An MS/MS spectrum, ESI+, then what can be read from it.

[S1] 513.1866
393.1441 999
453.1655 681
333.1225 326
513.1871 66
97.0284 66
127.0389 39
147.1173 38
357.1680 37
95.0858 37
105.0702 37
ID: Best ion formula, uncertain: C26H29N2O9+. (p = 0.66). RT 476 s.
Assigned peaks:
- 97.0284 = C5H5O2+
- 333.1225 = C20H17N2O3+
- 393.1441 = C22H21N2O5+
- 453.1655 = C24H25N2O7+ (loss of C2H4O2)
- 513.1871 = C26H29N2O9+ precursor
Structure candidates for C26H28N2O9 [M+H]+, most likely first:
- COC(=O)C1C2OC3(OC(C)=O)C(C2OC(C)=O)C1C(=O)N1c2ccccc2C(N2CCCC2=O)CC13: 0.11
- something else: 0.89

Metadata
Source given for the study: environmental samples
Instrument: Q Exactive
Study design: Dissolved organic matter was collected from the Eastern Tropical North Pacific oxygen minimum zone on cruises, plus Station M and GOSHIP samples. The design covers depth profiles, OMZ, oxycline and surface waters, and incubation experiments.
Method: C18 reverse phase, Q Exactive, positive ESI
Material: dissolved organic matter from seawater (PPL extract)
Extract: solid phase extraction (PPL), methanol
Project: Lab ETNP 2017 and 2018
Tags: DOM, marine metabolomes
